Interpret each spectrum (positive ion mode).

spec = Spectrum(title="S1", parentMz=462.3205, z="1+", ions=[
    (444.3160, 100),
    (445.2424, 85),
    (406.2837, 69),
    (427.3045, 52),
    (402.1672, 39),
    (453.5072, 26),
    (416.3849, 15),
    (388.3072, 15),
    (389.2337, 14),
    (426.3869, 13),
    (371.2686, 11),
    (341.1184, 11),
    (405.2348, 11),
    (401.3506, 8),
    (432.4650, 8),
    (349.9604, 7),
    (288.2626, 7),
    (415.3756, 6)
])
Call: Ion formula probably C27H44NO5+. Much of the strong signal is not assigned to this ion. tR 21.5 min.

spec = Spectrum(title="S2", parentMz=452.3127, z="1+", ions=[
    (280.2994, 100, "C19H38N+"),
    (298.3102, 48, "C19H40NO+"),
    (434.3027, 19, "C22H45NO5P+ loss of H2O"),
    (378.2759, 11, "C19H41NO4P+ loss of C3H6O2"),
    (155.0102, 3)
])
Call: Tentatively the lipid LPE O-17:1 (C22H46NO6P, [M+H]+). A better scan would help confirm this. Estimated probability 0.58. tR 21.9 min.

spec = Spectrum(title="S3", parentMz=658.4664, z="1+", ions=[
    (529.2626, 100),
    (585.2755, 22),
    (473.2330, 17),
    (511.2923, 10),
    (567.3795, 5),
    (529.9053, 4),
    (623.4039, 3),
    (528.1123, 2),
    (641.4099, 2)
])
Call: Composition C39H64NO7+; not identified further. A better scan would help confirm this. Much of the strong signal is not assigned to this ion. tR 21.7 min.

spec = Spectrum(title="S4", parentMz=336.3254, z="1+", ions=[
    (319.2990, 100, "C22H39O+ loss of NH3"),
    (336.3252, 88, "C22H42NO+ (precursor)"),
    (301.2885, 63, "C22H37+ loss of H2O + NH3"),
    (95.0855, 24, "C7H11+"),
    (109.1010, 21, "C8H13+"),
    (123.1166, 17, "C9H15+"),
    (97.1011, 15, "C7H13+"),
    (135.1167, 14, "C10H15+"),
    (121.1011, 13, "C9H13+"),
    (114.0912, 11, "C6H12NO+"),
    (149.1322, 11, "C11H17+"),
    (128.1068, 11, "C7H14NO+"),
    (137.1323, 10, "C10H17+"),
    (111.1167, 9, "C8H15+"),
    (161.1322, 9, "C12H17+"),
    (147.1165, 9, "C11H15+"),
    (175.1478, 9, "C13H19+"),
    (133.1010, 8, "C10H13+")
])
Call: Composition C22H42NO+; not identified further. Estimated probability 0.99. tR 21.2 min.

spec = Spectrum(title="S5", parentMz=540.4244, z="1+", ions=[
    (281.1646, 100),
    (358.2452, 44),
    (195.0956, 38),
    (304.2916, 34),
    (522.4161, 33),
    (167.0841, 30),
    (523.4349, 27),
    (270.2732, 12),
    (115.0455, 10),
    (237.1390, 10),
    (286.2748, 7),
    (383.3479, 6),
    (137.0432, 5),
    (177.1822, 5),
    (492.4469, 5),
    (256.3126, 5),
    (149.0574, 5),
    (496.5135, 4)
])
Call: Ion formula probably C31H58NO6+. tR 21.0 min.

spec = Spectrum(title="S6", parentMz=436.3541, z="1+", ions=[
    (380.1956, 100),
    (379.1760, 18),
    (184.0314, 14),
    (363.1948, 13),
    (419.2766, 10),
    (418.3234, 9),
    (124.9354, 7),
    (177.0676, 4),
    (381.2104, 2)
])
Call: Composition C23H51NO4P+; not identified further. A better scan would help confirm this. Much of the strong signal is not assigned to this ion. tR 22.0 min.

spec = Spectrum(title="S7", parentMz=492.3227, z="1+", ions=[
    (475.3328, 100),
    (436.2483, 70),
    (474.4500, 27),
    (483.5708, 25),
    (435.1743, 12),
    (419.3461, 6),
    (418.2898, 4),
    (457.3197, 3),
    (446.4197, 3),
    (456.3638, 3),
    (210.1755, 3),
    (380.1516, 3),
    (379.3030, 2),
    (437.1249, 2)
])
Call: Ion formula probably C28H47NO4P+. This ion alone may not settle the call. Much of the strong signal is not assigned to this ion. tR 21.5 min.

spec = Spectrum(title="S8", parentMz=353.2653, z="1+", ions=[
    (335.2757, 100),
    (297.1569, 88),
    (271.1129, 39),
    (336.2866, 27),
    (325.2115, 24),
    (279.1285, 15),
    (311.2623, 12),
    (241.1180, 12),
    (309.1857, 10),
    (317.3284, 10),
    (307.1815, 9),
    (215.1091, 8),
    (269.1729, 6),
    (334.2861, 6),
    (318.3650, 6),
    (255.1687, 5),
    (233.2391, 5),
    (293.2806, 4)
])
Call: Composition C19H38NaO4+; not identified further. This ion alone may not settle the call. Much of the strong signal is not assigned to this ion. tR 22.2 min.

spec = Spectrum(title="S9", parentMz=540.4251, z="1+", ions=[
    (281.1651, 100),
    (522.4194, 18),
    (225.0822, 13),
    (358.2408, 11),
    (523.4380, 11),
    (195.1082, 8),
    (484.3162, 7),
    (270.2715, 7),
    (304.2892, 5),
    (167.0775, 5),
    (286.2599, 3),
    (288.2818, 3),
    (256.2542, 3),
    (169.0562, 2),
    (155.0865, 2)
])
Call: Ion formula probably C31H58NO6+. A better scan would help confirm this. Much of the strong signal is not assigned to this ion. tR 22.1 min.

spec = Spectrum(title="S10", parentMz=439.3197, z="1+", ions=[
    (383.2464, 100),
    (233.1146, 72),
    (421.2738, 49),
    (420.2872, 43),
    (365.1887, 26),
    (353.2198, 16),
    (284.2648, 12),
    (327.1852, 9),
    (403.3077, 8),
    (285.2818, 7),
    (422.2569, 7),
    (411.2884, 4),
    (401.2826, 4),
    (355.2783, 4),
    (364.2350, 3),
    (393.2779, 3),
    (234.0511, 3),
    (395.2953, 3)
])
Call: Composition C29H43O3+; not identified further. A better scan would help confirm this. Much of the strong signal is not assigned to this ion. tR 21.0 min.

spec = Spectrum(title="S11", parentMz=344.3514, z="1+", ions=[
    (288.2895, 100, "C17H38NO2+ loss of C4H8"),
    (344.3514, 72, "C21H46NO2+ (precursor)"),
    (270.2789, 16, "C17H36NO+ loss of C4H10O"),
    (101.0597, 3)
])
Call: Ion formula probably C21H46NO2+. Estimated probability 0.51. tR 21.6 min.

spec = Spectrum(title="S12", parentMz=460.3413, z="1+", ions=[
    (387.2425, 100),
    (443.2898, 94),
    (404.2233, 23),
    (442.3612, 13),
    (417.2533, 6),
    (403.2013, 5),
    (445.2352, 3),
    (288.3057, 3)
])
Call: Ion formula probably C28H46NO4+. A better scan would help confirm this. Much of the strong signal is not assigned to this ion. tR 21.2 min.

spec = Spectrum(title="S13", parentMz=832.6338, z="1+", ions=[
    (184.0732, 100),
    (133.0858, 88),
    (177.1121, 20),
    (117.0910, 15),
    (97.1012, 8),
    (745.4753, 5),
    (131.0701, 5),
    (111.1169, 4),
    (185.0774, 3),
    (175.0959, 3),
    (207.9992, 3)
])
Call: By mass alone: 133.0858 C6H13O3+, 131.0701 C6H11O3+, 117.0910 C6H13O2+, 97.1012 C7H13+. tR 22.0 min.

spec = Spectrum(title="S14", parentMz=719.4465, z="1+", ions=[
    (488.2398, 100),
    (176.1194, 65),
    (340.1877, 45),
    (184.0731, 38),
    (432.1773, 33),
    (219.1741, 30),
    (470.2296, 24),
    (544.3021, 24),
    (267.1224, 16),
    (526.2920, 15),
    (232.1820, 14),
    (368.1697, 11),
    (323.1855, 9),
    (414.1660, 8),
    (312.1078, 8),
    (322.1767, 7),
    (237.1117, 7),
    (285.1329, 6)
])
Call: Candidate ion formulas, none certain: C39H63N2O10+ (score 0.18, explains 97%). tR 21.8 min.

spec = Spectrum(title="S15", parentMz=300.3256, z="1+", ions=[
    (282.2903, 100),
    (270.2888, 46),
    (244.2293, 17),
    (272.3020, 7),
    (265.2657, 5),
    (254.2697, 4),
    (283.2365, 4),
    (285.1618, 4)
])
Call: Ion formula probably C19H42NO+. tR 22.2 min.

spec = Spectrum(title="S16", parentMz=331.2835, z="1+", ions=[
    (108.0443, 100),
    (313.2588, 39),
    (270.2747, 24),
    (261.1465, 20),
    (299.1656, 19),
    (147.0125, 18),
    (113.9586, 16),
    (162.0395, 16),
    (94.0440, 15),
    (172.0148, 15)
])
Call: Ion formula probably C19H39O4+. A better scan would help confirm this. tR 22.2 min.

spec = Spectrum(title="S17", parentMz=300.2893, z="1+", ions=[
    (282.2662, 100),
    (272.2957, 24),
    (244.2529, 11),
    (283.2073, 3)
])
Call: Composition C18H38NO2+; not identified further. Much of the strong signal is not assigned to this ion. tR 20.9 min.

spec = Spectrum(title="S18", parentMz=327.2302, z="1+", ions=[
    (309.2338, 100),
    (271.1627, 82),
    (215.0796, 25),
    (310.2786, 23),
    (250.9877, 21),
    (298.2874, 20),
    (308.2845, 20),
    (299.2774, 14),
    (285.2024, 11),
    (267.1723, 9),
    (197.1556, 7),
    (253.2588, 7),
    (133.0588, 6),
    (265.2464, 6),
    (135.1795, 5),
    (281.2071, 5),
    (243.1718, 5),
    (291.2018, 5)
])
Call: Ion formula probably C22H31O2+. A better scan would help confirm this. Much of the strong signal is not assigned to this ion. tR 21.3 min.

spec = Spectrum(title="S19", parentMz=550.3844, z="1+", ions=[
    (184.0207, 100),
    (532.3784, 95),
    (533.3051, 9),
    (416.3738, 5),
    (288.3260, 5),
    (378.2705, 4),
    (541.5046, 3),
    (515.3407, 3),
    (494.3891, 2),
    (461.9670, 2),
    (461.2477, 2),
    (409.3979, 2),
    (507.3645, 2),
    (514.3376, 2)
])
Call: Ion formula probably C28H57NO7P+. A better scan would help confirm this. tR 21.1 min.

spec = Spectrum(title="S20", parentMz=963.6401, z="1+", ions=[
    (482.3122, 100, "C26H44NO7+"),
    (464.3112, 23, "C27H44O6+•"),
    (341.2965, 15),
    (945.5834, 4)
])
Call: Composition C46H97N2O14P2+; not identified further. A better scan would help confirm this. Estimated probability 0.91. tR 22.0 min.

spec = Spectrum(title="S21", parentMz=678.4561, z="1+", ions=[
    (177.0908, 100, "C11H13O2+"),
    (133.0646, 41, "C9H9O+"),
    (184.0731, 14, "C9H12O4+•"),
    (247.2049, 3),
    (291.2311, 3),
    (133.0857, 2)
])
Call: Ion formula probably C38H64NO9+. Estimated probability 0.66. tR 20.9 min.

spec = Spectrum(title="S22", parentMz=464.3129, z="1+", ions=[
    (421.2712, 100, "C21H42O6P+ loss of C2H5N"),
    (446.3219, 31),
    (310.3059, 11),
    (408.2266, 6),
    (177.0187, 6),
    (447.2778, 5),
    (428.3862, 2),
    (445.4800, 2),
    (436.3955, 2),
    (427.2999, 2),
    (341.3837, 2)
])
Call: Composition C23H47NO6P+; not identified further. Class: Glycerophospholipids. A better scan would help confirm this. Estimated probability 0.97. tR 22.1 min.

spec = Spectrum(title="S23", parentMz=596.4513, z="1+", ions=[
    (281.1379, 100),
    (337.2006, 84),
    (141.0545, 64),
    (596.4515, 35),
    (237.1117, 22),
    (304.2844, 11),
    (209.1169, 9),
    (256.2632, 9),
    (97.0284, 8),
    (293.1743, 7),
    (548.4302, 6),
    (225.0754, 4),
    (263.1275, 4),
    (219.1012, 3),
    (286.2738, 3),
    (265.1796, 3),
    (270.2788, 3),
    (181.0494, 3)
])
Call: By mass alone: 141.0545 C7H9O3+, 97.0284 C5H5O2+. tR 21.1 min.

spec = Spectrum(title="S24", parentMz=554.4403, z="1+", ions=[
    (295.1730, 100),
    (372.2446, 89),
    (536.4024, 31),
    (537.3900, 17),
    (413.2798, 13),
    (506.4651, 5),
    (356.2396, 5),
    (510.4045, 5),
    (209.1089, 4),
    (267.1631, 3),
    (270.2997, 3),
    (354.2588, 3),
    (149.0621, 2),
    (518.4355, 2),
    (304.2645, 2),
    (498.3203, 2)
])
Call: Composition C32H60NO6+; not identified further. A better scan would help confirm this. Much of the strong signal is not assigned to this ion. tR 21.0 min.

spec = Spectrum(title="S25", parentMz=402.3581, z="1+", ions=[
    (270.2788, 100, "C17H36NO+"),
    (402.3575, 50, "C23H48NO4+ (precursor)"),
    (288.2894, 19, "C17H38NO2+"),
    (159.1014, 19, "C8H15O3+"),
    (328.2321, 4),
    (103.0390, 2)
])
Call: Ion formula probably C23H48NO4+. Estimated probability 0.72. tR 21.7 min.

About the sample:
Sample origin: Homo sapiens
Mass spectrometer: LTQ Orbitrap Velos
Preparation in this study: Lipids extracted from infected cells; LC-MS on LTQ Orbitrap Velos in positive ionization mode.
Time: 48 h post-infection
Dose: MOI 5
Material: cells
Strain: 2B4
Treatment: mock infection
Method: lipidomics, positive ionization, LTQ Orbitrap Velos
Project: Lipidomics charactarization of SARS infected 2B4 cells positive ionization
